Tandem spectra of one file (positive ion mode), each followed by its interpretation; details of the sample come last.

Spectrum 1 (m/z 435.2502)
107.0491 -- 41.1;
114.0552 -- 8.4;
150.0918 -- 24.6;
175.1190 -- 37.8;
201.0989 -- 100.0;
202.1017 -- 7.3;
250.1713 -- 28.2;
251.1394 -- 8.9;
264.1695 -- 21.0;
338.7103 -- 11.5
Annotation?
Fragments with one fitting formula: 150.0918 C9H12NO+, 114.0552 C5H8NO2+. tR 11.0 min.

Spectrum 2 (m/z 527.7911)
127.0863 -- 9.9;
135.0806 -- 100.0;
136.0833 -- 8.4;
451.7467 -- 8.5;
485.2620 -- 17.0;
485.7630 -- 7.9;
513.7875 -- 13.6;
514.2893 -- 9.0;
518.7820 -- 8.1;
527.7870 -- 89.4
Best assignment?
Fragments with one fitting formula: 135.0806 C9H11O+. tR 11.4 min.

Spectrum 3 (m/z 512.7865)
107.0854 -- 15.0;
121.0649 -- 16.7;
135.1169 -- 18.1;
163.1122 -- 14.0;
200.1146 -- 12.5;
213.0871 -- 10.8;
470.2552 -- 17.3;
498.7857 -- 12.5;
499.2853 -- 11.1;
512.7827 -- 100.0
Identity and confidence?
Fragments with one fitting formula: 163.1122 C11H15O+, 135.1169 C10H15+, 121.0649 C8H9O+, 107.0854 C8H11+. tR 11.5 min.

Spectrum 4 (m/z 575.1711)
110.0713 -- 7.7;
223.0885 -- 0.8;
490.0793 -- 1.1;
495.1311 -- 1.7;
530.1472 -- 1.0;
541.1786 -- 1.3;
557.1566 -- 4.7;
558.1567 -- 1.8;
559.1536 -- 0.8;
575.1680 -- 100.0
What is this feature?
Losses from the precursor: H2O to 557.1566, H2S to 541.1786, CH3NO to 530.1472. Formula candidates: C32H24FN6O2S+, score 0.58. If right, neutral C32H23FN6O2S, [M+H]+. Under C32H24FN6O2S+: assigned ions: 557.1566 C32H22FN6OS+, 541.1786 C32H22FN6O2+, 530.1472 C31H21FN5OS+, 495.1311 C28H20FN4O2S+, 490.0793 C27H13FN5O2S+, 223.0885 C11H12FN2O2+, 110.0713 C5H8N3+. tR 12.3 min.

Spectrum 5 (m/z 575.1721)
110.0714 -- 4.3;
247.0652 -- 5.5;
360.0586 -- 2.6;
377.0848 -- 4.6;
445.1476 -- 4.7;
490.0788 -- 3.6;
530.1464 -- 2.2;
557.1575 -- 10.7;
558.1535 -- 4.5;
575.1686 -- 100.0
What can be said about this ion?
Losses from the precursor: H2O to 557.1575, CH3NO to 530.1464. tR 12.8 min.

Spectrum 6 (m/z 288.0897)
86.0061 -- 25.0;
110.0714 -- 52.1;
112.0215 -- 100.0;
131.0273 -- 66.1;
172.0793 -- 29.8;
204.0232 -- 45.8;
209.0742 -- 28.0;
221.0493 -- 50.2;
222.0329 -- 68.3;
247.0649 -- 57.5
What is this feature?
Unknown. tR 12.8 min.

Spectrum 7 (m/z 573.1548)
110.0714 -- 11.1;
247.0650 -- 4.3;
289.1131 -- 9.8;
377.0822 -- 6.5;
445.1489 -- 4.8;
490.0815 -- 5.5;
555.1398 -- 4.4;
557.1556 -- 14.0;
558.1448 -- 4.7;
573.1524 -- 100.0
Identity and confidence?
Losses from the precursor: H2O to 555.1398. Fragments with one fitting formula: 110.0714 C5H8N3+. Commonly read as 110.0714 (histidine immonium), though other structures fit. tR 13.1 min.

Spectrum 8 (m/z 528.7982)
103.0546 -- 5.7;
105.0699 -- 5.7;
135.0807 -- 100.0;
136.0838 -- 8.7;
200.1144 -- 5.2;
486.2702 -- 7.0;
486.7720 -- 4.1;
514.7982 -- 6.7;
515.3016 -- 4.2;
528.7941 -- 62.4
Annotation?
Fragments with one fitting formula: 135.0807 C9H11O+, 105.0699 C8H9+, 103.0546 C8H7+. tR 13.5 min.

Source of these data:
Source given for the study: freshwater phytoplankton environmental sample
Acquired on: impact
Preparation in this study: Freeze-dried plankton biomass (~20 mg) ground and extracted 3x with 75% MeOH, evaporated, dissolved in DMSO (4 mg/mL). UHPLC C18 Kinetex column, water/acetonitrile with 0.1% formic acid, Bruker Impact HD ESI-QTOF MS/MS.
Sample: material: plankton net biomass from pond surface water; setting: eutrophic fishpond; extract: 75% methanol in water; method: C18 reversed-phase, ESI positive, Bruker Impact HD QTOF
Project: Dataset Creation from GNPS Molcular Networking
